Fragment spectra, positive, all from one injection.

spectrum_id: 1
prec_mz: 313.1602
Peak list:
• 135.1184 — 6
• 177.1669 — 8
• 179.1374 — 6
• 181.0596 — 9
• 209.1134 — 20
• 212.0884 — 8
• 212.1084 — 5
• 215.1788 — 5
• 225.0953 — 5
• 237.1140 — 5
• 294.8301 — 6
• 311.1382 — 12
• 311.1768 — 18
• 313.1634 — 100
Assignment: Ion formula probably C14H26NaO6+. A better scan would help confirm this. Elutes at 296 s.

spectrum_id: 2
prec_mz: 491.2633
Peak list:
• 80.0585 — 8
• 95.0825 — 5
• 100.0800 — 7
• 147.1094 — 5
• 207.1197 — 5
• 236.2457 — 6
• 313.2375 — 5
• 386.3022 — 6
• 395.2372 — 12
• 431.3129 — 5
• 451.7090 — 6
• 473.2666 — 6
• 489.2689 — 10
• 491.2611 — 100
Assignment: Ion formula probably C27H39O8+. The call may need more than this one scan. Elutes at 302 s.

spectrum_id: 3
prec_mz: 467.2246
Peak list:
• 105.0703 — 5 <C8H9+>
• 119.0857 — 6 <C9H11+>
• 147.1166 — 42 <C11H15+>
• 148.1172 — 5
• 171.1362 — 10 <C10H19O2+>
• 187.1494 — 4 <C14H19+>
• 287.1539 — 5
• 347.1855 — 4
• 387.2024 — 10 <C19H31O8+ loss of C3H5NaO>
• 407.2039 — 20 <C20H32NaO7+ loss of C2H4O2>
• 409.1832 — 10
• 465.2110 — 6
• 465.2765 — 7
• 467.2235 — 100 <C22H36NaO9+ precursor>
Assignment: Ion formula probably C22H36NaO9+. A better scan would help confirm this. (p = 0.72). Elutes at 300 s.

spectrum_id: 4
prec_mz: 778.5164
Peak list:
• 89.0592 — 9 <C4H9O2+ from *CCOCCO>
• 133.0851 — 7 <C6H13O3+ from *CCOCCOCCO>
• 171.1373 — 100 <C10H19O2+ from *CCOC(=O)CCCCCCC>
• 172.1415 — 10
• 177.1105 — 4 <C8H17O4+ from *CCOCCOCCOCCO>
• 215.1627 — 2
• 761.4883 — 7 <C36H73O16+ loss of NH3>
• 762.4933 — 2
• 778.5175 — 59 <C36H76NO16+ precursor>
Assignment: [M+NH4]+ of C36H72O16, probably CCCCCCCC(=O)OCCOCCOCCOCCOCCOCCOCCOCCOCCOCCOCCOCCOCCOCCO. (p = 0.72). Elutes at 308 s.
Candidates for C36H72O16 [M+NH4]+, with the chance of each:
CCCCCCCC(=O)OCCOCCOCCOCCOCCOCCOCCOCCOCCOCCOCCOCCOCCOCCO, p=0.72
CCCCC(CC)C(=O)OCCOCCOCCOCCOCCOCCOCCOCCOCCOCCOCCOCCOCCOCCO, p=0.04
other, p=0.24

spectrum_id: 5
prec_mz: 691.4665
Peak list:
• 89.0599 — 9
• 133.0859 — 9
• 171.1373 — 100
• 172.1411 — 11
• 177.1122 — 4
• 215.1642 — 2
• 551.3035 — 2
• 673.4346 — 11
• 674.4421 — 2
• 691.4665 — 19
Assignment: Tentatively CCCCCCCC(=O)OCCOCCOCCOCCOCCOCCOCCOCCOCCOCCOCCOCCO (C32H64O14, [M+NH4]+). What was isolated is the M+1 isotope of that ion. (p = 0.61). Elutes at 307 s.

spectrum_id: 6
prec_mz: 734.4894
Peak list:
• 89.0606 — 7 <C4H9O2+ from *CCOCCO>
• 133.0866 — 7 <C6H13O3+ from *CCOCCOCCO>
• 171.1369 — 90 <C10H19O2+ from *CCOC(=O)CCCCCCC>
• 172.1412 — 11
• 177.1096 — 3
• 303.2155 — 3
• 717.4628 — 10 <C34H69O15+ loss of NH3>
• 718.4680 — 4
• 734.4893 — 100 <C34H72NO15+ precursor>
Assignment: [M+NH4]+ of C34H68O15, probably CCCCCCCC(=O)OCCOCCOCCOCCOCCOCCOCCOCCOCCOCCOCCOCCOCCO. (p = 0.74). Elutes at 307 s.
Candidates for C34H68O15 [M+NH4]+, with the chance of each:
CCCCCCCC(=O)OCCOCCOCCOCCOCCOCCOCCOCCOCCOCCOCCOCCOCCO, p=0.74
CCCCC(CC)C(=O)OCCOCCOCCOCCOCCOCCOCCOCCOCCOCCOCCOCCOCCO, p=0.04
other, p=0.22

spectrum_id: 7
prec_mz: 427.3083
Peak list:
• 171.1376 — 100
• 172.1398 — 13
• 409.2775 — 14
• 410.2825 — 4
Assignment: Formula candidates: C22H43N4O2S+ (84% of fragment height). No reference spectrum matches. Elutes at 301 s.

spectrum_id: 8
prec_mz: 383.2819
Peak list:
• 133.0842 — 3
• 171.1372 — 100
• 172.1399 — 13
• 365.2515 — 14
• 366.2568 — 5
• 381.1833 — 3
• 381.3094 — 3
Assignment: Formula candidates: C20H39N4OS+ (56% of fragment height). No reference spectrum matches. Elutes at 299 s.

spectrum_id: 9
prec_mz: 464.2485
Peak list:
• 91.0546 — 9 <C7H7+>
• 131.0874 — 7
• 144.0864 — 6
• 147.1166 — 100 <C11H15+>
• 148.1181 — 10
• 165.1294 — 8
• 187.1483 — 6 <C14H19+>
• 207.1368 — 29 <C13H19O2+>
• 208.1408 — 6
• 267.1574 — 11 <C15H23O4+ loss of C6H15NO6>
• 327.1788 — 13 <C17H27O6+ loss of C4H11NO4>
• 387.2001 — 63 <C19H31O8+ loss of C2H7NO2>
• 388.2050 — 13
• 407.2039 — 20
Assignment: Ion formula probably C21H38NO10+. (p = 0.66). Elutes at 298 s.

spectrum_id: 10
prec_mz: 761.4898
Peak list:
• 89.0586 — 5 <C4H9O2+>
• 133.0844 — 8 <C6H13O3+>
• 171.1374 — 100 <C10H19O2+>
• 172.1408 — 14
• 215.1693 — 3
• 303.2197 — 6
• 353.2159 — 3
• 397.2444 — 4
• 509.1388 — 3
• 566.1667 — 4
• 567.1521 — 3
• 624.1661 — 6
• 625.1715 — 3
• 761.4980 — 19
Assignment: Ion formula probably C36H73O16+. A better scan would help confirm this. (p = 0.82). Elutes at 309 s.
Candidates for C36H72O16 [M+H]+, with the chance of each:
CCCCC(CC)C(=O)OCCOCCOCCOCCOCCOCCOCCOCCOCCOCCOCCOCCOCCOCCO, p=0.09
CCCCCCCC(=O)OCCOCCOCCOCCOCCOCCOCCOCCOCCOCCOCCOCCOCCOCCO, p=0.06
other, p=0.85

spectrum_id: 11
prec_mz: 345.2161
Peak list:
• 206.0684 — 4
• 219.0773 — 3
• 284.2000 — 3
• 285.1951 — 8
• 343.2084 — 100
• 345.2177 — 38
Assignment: Ion formula probably C20H29N2O3+. A better scan would help confirm this. Some main peaks are unassigned, so the spectrum may be mixed. Elutes at 295 s.

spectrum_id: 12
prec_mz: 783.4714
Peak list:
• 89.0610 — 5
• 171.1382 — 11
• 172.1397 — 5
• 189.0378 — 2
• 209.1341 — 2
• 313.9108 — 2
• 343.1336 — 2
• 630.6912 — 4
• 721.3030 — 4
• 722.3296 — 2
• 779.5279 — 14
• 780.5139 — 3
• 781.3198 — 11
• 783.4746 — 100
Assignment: Ion formula probably C36H72NaO16+. A better scan would help confirm this. Elutes at 310 s.

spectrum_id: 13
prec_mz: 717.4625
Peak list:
• 89.0604 — 7 <C4H9O2+ from *CCOCCO>
• 133.0854 — 7 <C6H13O3+ from *CCOCCOCCO>
• 171.1373 — 100 <C10H19O2+ from *CCOC(=O)CCCCCCC>
• 172.1401 — 13
• 177.1135 — 4 <C8H17O4+ from *CCOCCOCCOCCO>
• 215.1637 — 2
• 221.1367 — 2
• 303.2145 — 3
• 309.1941 — 3
• 717.4630 — 16 <C34H69O15+ precursor>
Assignment: [M+H]+ of C34H68O15, probably CCCCCCCC(=O)OCCOCCOCCOCCOCCOCCOCCOCCOCCOCCOCCOCCOCCO. (p = 0.75). Elutes at 307 s.
Candidates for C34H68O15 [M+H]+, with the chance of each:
CCCCCCCC(=O)OCCOCCOCCOCCOCCOCCOCCOCCOCCOCCOCCOCCOCCO, p=0.75
other, p=0.25

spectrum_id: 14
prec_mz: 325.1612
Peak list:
• 81.0716 — 6
• 123.1156 — 14
• 125.0969 — 1 <C8H13O+>
• 131.0872 — 2
• 150.0967 — 2
• 181.1563 — 2 <C10H22NaO+ loss of C5H4O5>
• 183.1717 — 1
• 243.1591 — 5 <C13H23O4+ loss of C2H3NaO2>
• 263.1585 — 5 <C14H24NaO3+ loss of CH2O3>
• 265.1384 — 12 <C13H22NaO4+ loss of C2H4O2>
• 266.1440 — 1
• 323.1451 — 3
• 323.1822 — 21
• 325.1613 — 100 <C15H26NaO6+ precursor>
Assignment: Likely formula C15H26O6 ([M+Na]+, ion C15H26NaO6+). (p = 0.94). Elutes at 306 s.
Candidates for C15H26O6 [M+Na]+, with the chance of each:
2,2-bis(acetyloxymethyl)heptyl acetate, CCCCCC(COC(C)=O)(COC(C)=O)COC(C)=O, p=0.08
(3,6-diacetyloxy-2,4-dimethylheptyl) acetate, CC(=O)OCC(C)C(OC(C)=O)C(C)CC(C)OC(C)=O, p=0.08
other, p=0.84

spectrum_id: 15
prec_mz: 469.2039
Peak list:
• 91.0545 — 2 <C7H7+>
• 119.0870 — 4 <C9H11+>
• 147.1167 — 22 <C11H15+>
• 149.1231 — 2
• 169.0998 — 2
• 207.1370 — 2
• 289.1409 — 2 <C15H22NaO4+ loss of C6H12O6>
• 349.1652 — 4
• 407.2007 — 4 <C20H32NaO7+ loss of CH2O3>
• 409.1845 — 14
• 410.1826 — 3
• 467.2257 — 13
• 467.2965 — 2
• 469.2036 — 100 <C21H34NaO10+ precursor>
Assignment: Ion formula probably C21H34NaO10+. A better scan would help confirm this. (p = 0.83). Elutes at 298 s.

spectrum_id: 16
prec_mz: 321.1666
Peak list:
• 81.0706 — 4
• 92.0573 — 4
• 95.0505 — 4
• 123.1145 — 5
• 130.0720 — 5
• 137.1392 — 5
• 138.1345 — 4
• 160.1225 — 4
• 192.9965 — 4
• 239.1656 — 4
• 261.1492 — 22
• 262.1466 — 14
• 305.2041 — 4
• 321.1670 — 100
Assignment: Ion formula probably C16H26NaO5+. A better scan would help confirm this. Elutes at 293 s.

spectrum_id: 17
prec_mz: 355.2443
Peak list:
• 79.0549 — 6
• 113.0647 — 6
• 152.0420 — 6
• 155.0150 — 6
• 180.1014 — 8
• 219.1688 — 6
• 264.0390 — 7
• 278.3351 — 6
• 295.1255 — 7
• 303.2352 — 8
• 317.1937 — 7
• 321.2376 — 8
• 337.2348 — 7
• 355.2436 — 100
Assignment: Ion formula C18H36NaO5+; adduct and structure open. Another ion of the same compound would help confirm this. Elutes at 292 s.

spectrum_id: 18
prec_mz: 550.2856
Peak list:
• 117.0705 — 14 <C9H9+>
• 131.0840 — 15 <C10H11+>
• 145.1039 — 13
• 157.1006 — 15 <C12H13+>
• 173.1335 — 100 <C13H17+>
• 213.1604 — 12
• 231.1750 — 20 <C16H23O+>
• 233.1539 — 25 <C15H21O2+>
• 363.1778 — 12
• 411.2352 — 13 <C22H35O7+ loss of C3H9NO5>
• 471.2594 — 24 <C24H39O9+ loss of CH5NO3>
• 473.2399 — 42 <C23H37O10+ loss of C2H7NO2>
• 493.2346 — 21
• 547.3514 — 14
Assignment: Ion formula probably C25H44NO12+. A better scan would help confirm this. (p = 0.78). Elutes at 311 s.

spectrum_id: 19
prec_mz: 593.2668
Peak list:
• 133.0857 — 10
• 158.9330 — 7
• 180.1018 — 28 <C10H14NO2+>
• 181.1022 — 9
• 285.8387 — 7
• 298.1867 — 7
• 299.1352 — 10
• 437.2030 — 11
• 468.2488 — 10
• 517.2713 — 8
• 590.3613 — 19
• 591.2609 — 7
• 591.3578 — 10
• 593.2669 — 100 <C34H38N2NaO6+ precursor>
Assignment: Ion formula probably C34H38N2NaO6+. A better scan would help confirm this. (p = 0.61). Elutes at 295 s.
Candidates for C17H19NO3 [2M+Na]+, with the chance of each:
Piperine, O=C(C=CC=Cc1ccc2c(c1)OCO2)N1CCCCC1, p=0.29
other, p=0.71

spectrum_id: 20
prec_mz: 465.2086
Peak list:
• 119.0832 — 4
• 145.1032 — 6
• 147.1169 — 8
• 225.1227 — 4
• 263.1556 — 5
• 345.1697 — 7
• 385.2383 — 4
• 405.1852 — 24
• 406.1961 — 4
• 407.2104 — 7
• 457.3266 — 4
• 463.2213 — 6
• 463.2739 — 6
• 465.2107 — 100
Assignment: Ion formula probably C22H34NaO9+. Elutes at 293 s.

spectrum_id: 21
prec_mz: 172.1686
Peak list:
• 88.0760 — 9 <C4H10NO+ loss of C6H12>
• 111.0790 — 2
• 129.9906 — 2
• 132.9719 — 3
• 172.1693 — 100 <C10H22NO+ precursor>
Assignment: Likely formula C10H21NO ([M+H]+, ion C10H22NO+). (p = 0.88). Elutes at 294 s.
Candidates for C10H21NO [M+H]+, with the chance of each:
Decanamide, CCCCCCCCCC(N)=O, p=0.15
other, p=0.85

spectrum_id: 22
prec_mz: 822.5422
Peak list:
• 89.0602 — 8 <C4H9O2+ from *CCOCCO>
• 92.9608 — 3
• 125.0573 — 2
• 133.0857 — 13 <C6H13O3+ from *CCOCCOCCO>
• 171.1047 — 3
• 171.1370 — 89 <C10H19O2+ from *CCOC(=O)CCCCCCC>
• 172.1389 — 6
• 177.1087 — 3
• 767.8348 — 2
• 778.4556 — 3
• 805.5234 — 5
• 807.5364 — 3
• 819.5043 — 2
• 822.5437 — 100 <C38H80NO17+ precursor>
Assignment: [M+NH4]+ of C38H76O17, probably CCCCCCCC(=O)OCCOCCOCCOCCOCCOCCOCCOCCOCCOCCOCCOCCOCCOCCOCCO. (p = 0.71). Elutes at 309 s.
Candidates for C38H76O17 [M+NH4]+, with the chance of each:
CCCCCCCC(=O)OCCOCCOCCOCCOCCOCCOCCOCCOCCOCCOCCOCCOCCOCCOCCO, p=0.71
CCCCC(CC)C(=O)OCCOCCOCCOCCOCCOCCOCCOCCOCCOCCOCCOCCOCCOCCOCCO, p=0.04
other, p=0.25

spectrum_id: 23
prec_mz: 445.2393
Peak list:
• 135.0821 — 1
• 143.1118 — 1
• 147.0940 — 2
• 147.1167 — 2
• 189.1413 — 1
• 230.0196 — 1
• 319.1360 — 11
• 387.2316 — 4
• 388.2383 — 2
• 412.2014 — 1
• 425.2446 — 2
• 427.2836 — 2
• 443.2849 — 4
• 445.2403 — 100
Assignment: Ion formula C20H38NaO9+; adduct and structure open. A better scan would help confirm this. Elutes at 303 s.

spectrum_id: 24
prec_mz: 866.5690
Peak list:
• 87.0449 — 6 <C4H7O2+>
• 89.0596 — 20 <C4H9O2+>
• 171.1368 — 100 <C10H19O2+>
• 172.1408 — 20
• 177.1108 — 8 <C8H17O4+>
• 215.1728 — 8
• 292.2291 — 5 <C18H30NO2+>
• 303.2210 — 9
• 309.0789 — 4 <C11H17O10+>
• 559.3365 — 5 <C25H51O13+>
• 849.5535 — 7
• 850.5361 — 5 <C39H80NO18+ loss of CH4>
• 863.1845 — 5
• 866.5649 — 79 <C40H84NO18+ precursor>
Assignment: Tentatively CCCCCCCC(=O)OCCOCCOCCOCCOCCOCCOCCOCCOCCOCCOCCOCCOCCOCCOCCOCCO (C40H80O18, [M+NH4]+). A better scan would help confirm this. (p = 0.66). Elutes at 310 s.
Candidates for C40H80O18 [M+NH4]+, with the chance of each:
CCCCCCCC(=O)OCCOCCOCCOCCOCCOCCOCCOCCOCCOCCOCCOCCOCCOCCOCCOCCO, p=0.66
other, p=0.34

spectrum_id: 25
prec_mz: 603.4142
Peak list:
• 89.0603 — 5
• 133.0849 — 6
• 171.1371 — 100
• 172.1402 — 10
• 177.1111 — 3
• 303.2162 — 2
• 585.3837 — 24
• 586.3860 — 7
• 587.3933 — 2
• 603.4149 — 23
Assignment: Low-mass fragments fit 89.0603 C4H9O2+. Formula candidates: C38H55N2O4+ (87% of fragment height). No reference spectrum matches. Elutes at 305 s.

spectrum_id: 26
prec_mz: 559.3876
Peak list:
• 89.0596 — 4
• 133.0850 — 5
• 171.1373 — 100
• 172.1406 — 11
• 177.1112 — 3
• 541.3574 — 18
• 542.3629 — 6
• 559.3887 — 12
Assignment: Formula candidates: C36H51N2O3+ (83% of fragment height). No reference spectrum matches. Elutes at 303 s.

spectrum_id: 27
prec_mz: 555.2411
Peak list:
• 117.0677 — 4
• 131.0855 — 10 <C10H11+>
• 145.1036 — 3
• 171.1390 — 3 <C10H19O2+>
• 173.1322 — 24 <C13H17+>
• 174.1349 — 6
• 375.1776 — 5 <C19H28NaO6+ loss of C6H12O6>
• 433.2174 — 5
• 435.1966 — 10
• 493.2362 — 3 <C24H38NaO9+ loss of CH2O3>
• 495.2182 — 15 <C23H36NaO10+ loss of C2H4O2>
• 496.2261 — 4
• 553.2601 — 29
• 555.2390 — 100 <C25H40NaO12+ precursor>
Assignment: Ion formula probably C25H40NaO12+. Another ion of the same compound would help confirm this. (p = 0.77). Elutes at 310 s.

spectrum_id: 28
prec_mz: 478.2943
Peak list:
• 89.0620 — 8
• 134.0959 — 6 <C9H12N+>
• 159.1206 — 8
• 161.1320 — 12 <C12H17+>
• 171.1387 — 25 <C10H19O2+>
• 215.1324 — 7
• 221.1464 — 8
• 306.2795 — 100 <C20H36NO+ loss of C3H9O6P>
• 307.2852 — 30
• 405.1694 — 9
• 428.3328 — 7
• 430.1283 — 8
• 463.2812 — 8
• 475.3081 — 7
Assignment: Ion formula probably C23H45NO7P+. (p = 0.64). Elutes at 312 s.
Candidates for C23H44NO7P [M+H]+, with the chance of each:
GP-NAE 18:2, CCCCCC=CCC=CCCCCCCCC(=O)NCCOP(=O)(O)OCC(O)CO, p=0.43
CCCCCC=CCC=CCCCCCCCC(=O)C(CN)OP(=O)(O)OCC(O)CO, p=0.05
other, p=0.52

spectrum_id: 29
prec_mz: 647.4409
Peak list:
• 89.0607 — 6
• 133.0851 — 7
• 171.1375 — 100 <C10H19O2+>
• 172.1405 — 11
• 177.1122 — 3
• 629.4119 — 12
• 630.4161 — 4
• 647.4407 — 18 <C36H64NaO8+ precursor>
Assignment: Ion formula probably C36H64NaO8+. A better scan would help confirm this. (p = 0.54). Elutes at 305 s.

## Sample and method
Source: Homo sapiens
Mass spectrometer: maXis
Preparation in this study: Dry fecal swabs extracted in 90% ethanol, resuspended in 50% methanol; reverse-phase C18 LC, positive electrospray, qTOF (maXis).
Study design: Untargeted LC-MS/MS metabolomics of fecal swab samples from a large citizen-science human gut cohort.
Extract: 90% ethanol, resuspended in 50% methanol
Clinical group: healthy
Material: feces
Dataset: AmericanGut3K dataset
